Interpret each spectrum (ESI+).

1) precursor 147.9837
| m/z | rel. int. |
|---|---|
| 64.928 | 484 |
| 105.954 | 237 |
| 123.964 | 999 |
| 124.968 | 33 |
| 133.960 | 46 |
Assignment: Likely inorganic or metal-containing ion. (p = 0.80). Observed at 4.4 min.

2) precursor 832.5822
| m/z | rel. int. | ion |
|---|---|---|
| 60.081 | 64 | C3H10N+ |
| 67.055 | 62 | C5H7+ |
| 69.070 | 22 |  |
| 71.074 | 87 |  |
| 71.086 | 33 |  |
| 79.055 | 41 | C6H7+ |
| 81.070 | 45 | C6H9+ |
| 86.097 | 546 | C5H12N+ |
| 91.055 | 72 | C7H7+ |
| 93.070 | 32 |  |
| 95.086 | 50 | C7H11+ |
| 98.984 | 29 |  |
| 105.070 | 31 |  |
| 125.000 | 223 |  |
| 146.982 | 236 | C2H5NaO4P+ |
| 184.073 | 999 |  |
| 649.516 | 163 |  |
| 650.518 | 62 |  |
| 773.507 | 91 | C43H75NaO8P+ |
| 774.510 | 41 |  |
| 832.582 | 75 | C46H84NNaO8P+ (precursor) |
Assignment: Tentative composition C46H84NNaO8P+. Likely class: Glycerophospholipids. (p = 0.57). Observed at 4.5 min.

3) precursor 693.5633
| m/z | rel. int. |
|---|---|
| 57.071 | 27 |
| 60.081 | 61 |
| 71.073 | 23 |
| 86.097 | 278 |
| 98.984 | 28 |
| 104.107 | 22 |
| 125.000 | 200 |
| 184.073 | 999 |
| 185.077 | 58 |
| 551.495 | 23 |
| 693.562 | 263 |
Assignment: By mass alone: 86.097 C5H12N+, 60.081 C3H10N+. No formula scored well. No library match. Observed at 4.5 min.

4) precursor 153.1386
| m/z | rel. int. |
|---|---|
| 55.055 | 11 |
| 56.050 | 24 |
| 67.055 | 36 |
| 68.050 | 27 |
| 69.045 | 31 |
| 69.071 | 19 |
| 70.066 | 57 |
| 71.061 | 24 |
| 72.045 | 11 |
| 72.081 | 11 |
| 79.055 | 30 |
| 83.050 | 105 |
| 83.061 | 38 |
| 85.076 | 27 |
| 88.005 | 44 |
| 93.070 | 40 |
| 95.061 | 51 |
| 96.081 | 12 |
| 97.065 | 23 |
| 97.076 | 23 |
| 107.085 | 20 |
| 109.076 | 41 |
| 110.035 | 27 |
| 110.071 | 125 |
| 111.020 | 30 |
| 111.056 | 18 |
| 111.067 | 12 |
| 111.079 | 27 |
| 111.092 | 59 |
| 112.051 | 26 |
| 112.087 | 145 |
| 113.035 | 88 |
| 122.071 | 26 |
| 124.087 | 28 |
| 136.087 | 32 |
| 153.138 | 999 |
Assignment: Tentative composition C9H17N2+. This scan alone may not settle the call. Observed at 4.6 min.

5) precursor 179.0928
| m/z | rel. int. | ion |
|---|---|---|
| 56.014 | 197 | C2H2NO+ |
| 56.050 | 42 | C3H6N+ |
| 58.066 | 39 |  |
| 67.055 | 42 | C5H7+ |
| 68.050 | 203 | C4H6N+ |
| 69.045 | 73 | C3H5N2+ |
| 70.066 | 58 | C4H8N+ |
| 79.055 | 37 |  |
| 83.061 | 48 | C4H7N2+ |
| 88.022 | 130 |  |
| 91.055 | 51 |  |
| 93.070 | 46 |  |
| 94.066 | 36 |  |
| 95.061 | 422 | C5H7N2+ |
| 95.086 | 36 |  |
| 96.045 | 38 |  |
| 96.056 | 151 | C4H6N3+ |
| 97.040 | 134 | C4H5N2O+ |
| 97.077 | 49 | C5H9N2+ |
| 99.055 | 40 |  |
| 109.076 | 56 | C6H9N2+ |
| 110.072 | 203 | C5H8N3+ |
| 111.092 | 47 | C6H11N2+ |
| 116.972 | 148 |  |
| 119.049 | 65 |  |
| 120.055 | 68 | C6H6N3+ |
| 121.076 | 53 | C7H9N2+ |
| 122.071 | 51 | C6H8N3+ |
| 135.092 | 40 |  |
| 136.087 | 170 | C7H10N3+ |
| 137.082 | 999 | C6H9N4+ |
| 137.107 | 50 |  |
| 138.102 | 121 |  |
| 160.075 | 136 | C8H8N4+• |
| 161.081 | 57 |  |
| 179.093 | 315 | C8H11N4O+ (precursor) |
Assignment: Tentative composition C8H11N4O+. (p = 0.57). Observed at 4.6 min.
Ranked candidates for C8H10N4O [M+H]+: 0.08 5-methyl-3-[(5-methylpyrazol-1-yl)methyl]-1,2,4-oxadiazole, Cc1nc(Cn2nccc2C)no1; 0.06 5-methyl-3-[(4-methylpyrazol-1-yl)methyl]-1,2,4-oxadiazole, Cc1cnn(Cc2noc(C)n2)c1; 0.06 5-methyl-3-[(3-methylpyrazol-1-yl)methyl]-1,2,4-oxadiazole, Cc1ccn(Cc2noc(C)n2)n1; 0.80 something else

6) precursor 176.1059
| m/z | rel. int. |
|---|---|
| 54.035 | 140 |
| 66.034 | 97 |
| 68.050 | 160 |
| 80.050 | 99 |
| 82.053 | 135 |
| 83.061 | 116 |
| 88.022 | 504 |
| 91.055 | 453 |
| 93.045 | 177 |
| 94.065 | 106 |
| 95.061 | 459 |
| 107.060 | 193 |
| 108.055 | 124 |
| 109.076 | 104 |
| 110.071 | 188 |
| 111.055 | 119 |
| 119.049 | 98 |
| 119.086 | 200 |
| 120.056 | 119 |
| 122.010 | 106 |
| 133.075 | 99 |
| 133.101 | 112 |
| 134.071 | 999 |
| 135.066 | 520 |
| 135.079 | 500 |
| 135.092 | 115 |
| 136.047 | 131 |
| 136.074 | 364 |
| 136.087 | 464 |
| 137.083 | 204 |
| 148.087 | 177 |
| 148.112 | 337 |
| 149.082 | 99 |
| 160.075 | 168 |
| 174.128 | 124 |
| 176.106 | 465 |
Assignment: Tentative composition C11H14NO+. This ion alone may not settle the call. Observed at 4.6 min.

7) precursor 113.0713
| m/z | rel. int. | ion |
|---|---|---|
| 54.035 | 166 | C3H4N+ |
| 56.050 | 25 |  |
| 58.066 | 29 |  |
| 68.050 | 81 | C4H6N+ |
| 69.034 | 23 |  |
| 69.045 | 38 |  |
| 69.070 | 53 |  |
| 70.029 | 366 | C3H4NO+ |
| 70.066 | 167 | C4H8N+ |
| 71.061 | 33 |  |
| 72.045 | 37 |  |
| 72.081 | 31 |  |
| 79.055 | 47 |  |
| 83.061 | 999 | C4H7N2+ |
| 84.064 | 41 |  |
| 85.076 | 33 |  |
| 86.061 | 33 |  |
| 86.072 | 124 |  |
| 88.005 | 53 |  |
| 89.002 | 51 |  |
| 95.024 | 54 |  |
| 95.061 | 58 | C5H7N2+ |
| 96.008 | 223 |  |
| 96.081 | 72 |  |
| 97.065 | 24 |  |
| 111.055 | 28 |  |
| 111.067 | 21 |  |
| 111.075 | 27 |  |
| 111.092 | 192 |  |
| 113.071 | 88 | C5H9N2O+ (precursor) |
Assignment: Ion C5H9N2O+, likely [M+H]+ of C5H8N2O; structure open. (p = 0.87). Observed at 4.6 min.

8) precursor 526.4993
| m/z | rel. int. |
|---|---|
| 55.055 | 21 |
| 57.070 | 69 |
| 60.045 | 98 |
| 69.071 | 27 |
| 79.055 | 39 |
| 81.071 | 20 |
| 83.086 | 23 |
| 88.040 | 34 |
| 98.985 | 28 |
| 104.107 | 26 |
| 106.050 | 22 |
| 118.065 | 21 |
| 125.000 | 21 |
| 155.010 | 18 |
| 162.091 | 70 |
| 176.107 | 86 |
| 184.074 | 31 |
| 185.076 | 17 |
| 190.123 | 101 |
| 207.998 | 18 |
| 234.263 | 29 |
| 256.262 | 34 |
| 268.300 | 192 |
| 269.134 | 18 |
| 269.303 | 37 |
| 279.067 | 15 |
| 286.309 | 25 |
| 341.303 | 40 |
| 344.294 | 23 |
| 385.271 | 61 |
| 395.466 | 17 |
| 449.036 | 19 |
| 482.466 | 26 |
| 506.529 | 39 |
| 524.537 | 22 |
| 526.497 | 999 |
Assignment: Formula candidates: C36H64NO+ (score 0.76, explains 54%). If right, neutral C36H63NO, [M+H]+. Assuming C36H64NO+: peaks explained: 344.294 C23H38NO+, 268.300 C18H38N+, 190.123 C12H16NO+, 176.107 C11H14NO+, 162.091 C10H12NO+, 118.065 C8H8N+, 104.107 C5H14NO+, 83.086 C6H11+, 81.071 C6H9+, 79.055 C6H7+, 69.071 C5H9+, 60.045 C2H6NO+, 57.070 C4H9+, 55.055 C4H7+. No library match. Observed at 4.6 min.

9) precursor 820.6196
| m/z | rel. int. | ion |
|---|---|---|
| 60.081 | 58 | C3H10N+ |
| 71.074 | 41 |  |
| 86.097 | 327 | C5H12N+ |
| 98.984 | 36 |  |
| 104.107 | 21 |  |
| 125.000 | 221 | C2H6O4P+ |
| 146.982 | 25 |  |
| 184.073 | 999 | C5H15NO4P+ |
| 185.077 | 55 |  |
Assignment: Probably PC O-40:6, C48H86NO7P, as [M+H]+. (p = 0.75). Observed at 4.7 min.

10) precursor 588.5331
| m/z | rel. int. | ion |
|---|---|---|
| 55.055 | 117 | C4H7+ |
| 57.034 | 57 | C3H5O+ |
| 57.071 | 187 | C4H9+ |
| 67.055 | 169 | C5H7+ |
| 69.034 | 94 | C4H5O+ |
| 69.070 | 208 | C5H9+ |
| 71.086 | 113 | C5H11+ |
| 79.055 | 79 | C6H7+ |
| 81.034 | 9 | C5H5O+ |
| 81.070 | 178 | C6H9+ |
| 82.066 | 14 | C5H8N+ |
| 83.050 | 10 | C5H7O+ |
| 83.086 | 102 | C6H11+ |
| 85.102 | 65 | C6H13+ |
| 86.105 | 9 |  |
| 91.055 | 50 | C7H7+ |
| 93.070 | 98 | C7H9+ |
| 95.086 | 159 | C7H11+ |
| 97.065 | 59 | C6H9O+ |
| 97.101 | 91 | C7H13+ |
| 105.070 | 17 | C8H9+ |
| 107.086 | 53 | C8H11+ |
| 109.101 | 76 | C8H13+ |
| 111.117 | 38 | C8H15+ |
| 121.102 | 51 | C9H13+ |
| 123.117 | 19 | C9H15+ |
| 133.101 | 11 | C10H13+ |
| 135.117 | 51 | C10H15+ |
| 149.133 | 19 | C11H17+ |
| 163.149 | 9 | C12H19+ |
| 234.259 | 8 |  |
| 262.252 | 71 |  |
| 263.257 | 9 |  |
| 264.268 | 47 |  |
| 307.299 | 77 |  |
| 588.532 | 999 | C36H71NNaO3+ (precursor) |
Assignment: Ion C36H71NNaO3+, likely [M+Na]+ of C36H71NO3; structure open. (p = 0.74). Observed at 4.7 min.

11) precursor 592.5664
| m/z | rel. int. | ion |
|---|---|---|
| 55.055 | 117 | C4H7+ |
| 56.050 | 70 | C3H6N+ |
| 57.034 | 87 | C3H5O+ |
| 57.071 | 241 | C4H9+ |
| 60.045 | 21 |  |
| 67.055 | 151 | C5H7+ |
| 69.070 | 152 | C5H9+ |
| 71.086 | 178 | C5H11+ |
| 79.055 | 67 | C6H7+ |
| 81.070 | 134 | C6H9+ |
| 82.066 | 301 | C5H8N+ |
| 83.086 | 91 | C6H11+ |
| 85.101 | 103 | C6H13+ |
| 91.055 | 41 | C7H7+ |
| 93.070 | 92 | C7H9+ |
| 95.086 | 119 | C7H11+ |
| 96.081 | 23 |  |
| 97.101 | 47 | C7H13+ |
| 104.107 | 122 | C5H14NO+ |
| 107.086 | 20 |  |
| 184.074 | 26 |  |
| 250.252 | 64 | C17H32N+ |
| 262.252 | 999 | C18H32N+ |
| 263.256 | 177 |  |
| 264.269 | 176 | C18H34N+ |
| 266.283 | 25 |  |
| 280.263 | 93 | C18H34NO+ |
| 282.278 | 27 |  |
| 574.558 | 102 | C38H72NO2+ |
| 575.561 | 31 |  |
| 576.570 | 24 |  |
| 592.568 | 20 | C38H74NO3+ (precursor) |
Assignment: A weak lead: Cer 38:2;O2, C38H73NO3, [M+H]+. (p = 0.66). Observed at 4.7 min.

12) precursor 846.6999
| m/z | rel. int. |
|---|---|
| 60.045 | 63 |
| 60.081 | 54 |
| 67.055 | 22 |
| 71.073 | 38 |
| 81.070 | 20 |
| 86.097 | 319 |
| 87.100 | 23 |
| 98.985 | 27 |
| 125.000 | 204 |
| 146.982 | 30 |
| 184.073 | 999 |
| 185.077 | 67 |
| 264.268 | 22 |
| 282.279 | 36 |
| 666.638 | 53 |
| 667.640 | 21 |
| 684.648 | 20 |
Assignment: By mass alone: 86.097 C5H12N+, 60.081 C3H10N+, 60.045 C2H6NO+. No formula scored well. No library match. Observed at 4.7 min.

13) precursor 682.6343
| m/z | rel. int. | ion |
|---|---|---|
| 55.055 | 155 | C4H7+ |
| 56.050 | 134 | C3H6N+ |
| 57.071 | 155 | C4H9+ |
| 58.066 | 45 | C3H8N+ |
| 60.045 | 999 | C2H6NO+ |
| 67.055 | 194 | C5H7+ |
| 69.070 | 160 | C5H9+ |
| 71.086 | 103 | C5H11+ |
| 79.055 | 156 | C6H7+ |
| 81.070 | 210 | C6H9+ |
| 82.066 | 59 | C5H8N+ |
| 83.086 | 132 | C6H11+ |
| 86.060 | 219 | C4H8NO+ |
| 93.070 | 50 | C7H9+ |
| 95.086 | 235 | C7H11+ |
| 97.102 | 40 |  |
| 109.101 | 110 | C8H13+ |
| 121.101 | 34 |  |
| 146.982 | 34 |  |
| 252.269 | 40 |  |
| 254.284 | 58 | C17H36N+ |
| 264.268 | 409 |  |
| 265.250 | 44 |  |
| 265.275 | 39 |  |
| 270.279 | 55 | C17H36NO+ |
| 282.279 | 797 | C18H36NO+ |
| 283.282 | 50 |  |
| 288.075 | 32 |  |
| 300.288 | 119 |  |
| 310.310 | 42 | C20H40NO+ |
| 424.375 | 34 |  |
| 628.599 | 45 |  |
| 664.623 | 470 | C42H82NO4+ |
| 665.628 | 212 |  |
| 666.637 | 179 |  |
| 682.636 | 38 | C42H84NO5+ (precursor) |
Assignment: A weak lead: Cer 42:1;O4, C42H83NO5, [M+H]+. (p = 0.52). Observed at 4.8 min.

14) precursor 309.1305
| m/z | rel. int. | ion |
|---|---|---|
| 55.946 | 18 |  |
| 63.047 | 19 |  |
| 69.070 | 22 | C5H9+ |
| 81.070 | 24 | C6H9+ |
| 95.086 | 32 | C7H11+ |
| 108.045 | 22 |  |
| 309.130 | 999 | C14H22NaO6+ (precursor) |
Assignment: Tentative composition C14H22NaO6+. This ion alone may not settle the call. (p = 0.66). Observed at 4.8 min.

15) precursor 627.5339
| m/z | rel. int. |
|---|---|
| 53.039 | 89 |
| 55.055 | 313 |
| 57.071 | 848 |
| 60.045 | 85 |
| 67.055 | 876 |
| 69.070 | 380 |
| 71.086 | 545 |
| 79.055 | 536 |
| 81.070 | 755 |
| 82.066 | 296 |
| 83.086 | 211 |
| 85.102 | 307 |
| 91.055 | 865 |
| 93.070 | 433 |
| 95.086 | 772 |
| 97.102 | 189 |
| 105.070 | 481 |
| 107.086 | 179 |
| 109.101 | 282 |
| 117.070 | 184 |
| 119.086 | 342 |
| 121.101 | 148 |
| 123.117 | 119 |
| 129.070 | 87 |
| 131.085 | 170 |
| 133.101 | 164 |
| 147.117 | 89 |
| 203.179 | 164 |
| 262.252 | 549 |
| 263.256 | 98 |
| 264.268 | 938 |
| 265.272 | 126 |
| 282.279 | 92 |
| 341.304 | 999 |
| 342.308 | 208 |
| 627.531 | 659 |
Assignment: By mass alone: 147.117 C11H15+, 133.101 C10H13+, 131.085 C10H11+, 129.070 C10H9+, 123.117 C9H15+, 121.101 C9H13+, 119.086 C9H11+, 117.070 C9H9+, 109.101 C8H13+, 107.086 C8H11+, 105.070 C8H9+, 97.102 C7H13+, 95.086 C7H11+, 93.070 C7H9+, 91.055 C7H7+, 85.102 C6H13+, 83.086 C6H11+, 82.066 C5H8N+, 81.070 C6H9+, 79.055 C6H7+, 71.086 C5H11+, 69.070 C5H9+, 67.055 C5H7+, 60.045 C2H6NO+, 57.071 C4H9+, 55.055 C4H7+, 53.039 C4H5+. Commonly read as 91.055 (benzyl or tropylium), though other structures fit. Formula candidates: C36H71N2O6+ (score 0.10, explains 97%). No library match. Observed at 4.8 min.

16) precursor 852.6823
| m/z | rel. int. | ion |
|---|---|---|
| 60.081 | 56 | C3H10N+ |
| 71.074 | 41 |  |
| 86.097 | 318 | C5H12N+ |
| 98.984 | 35 |  |
| 104.107 | 23 |  |
| 125.000 | 207 | C2H6O4P+ |
| 146.982 | 23 |  |
| 184.073 | 999 | C5H15NO4P+ |
| 185.077 | 43 |  |
Assignment: A weak lead: PC O-42:4, C50H94NO7P, [M+H]+. (p = 0.68). Observed at 4.8 min.

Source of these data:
Organism: Mus musculus
Instrument: Q Exactive Plus
Run details: material: large intestine tissue; time: 10 days of treatment; intestine segment position: A; health: acute Chagas disease (T. cruzi infected); treatment: vehicle
Project: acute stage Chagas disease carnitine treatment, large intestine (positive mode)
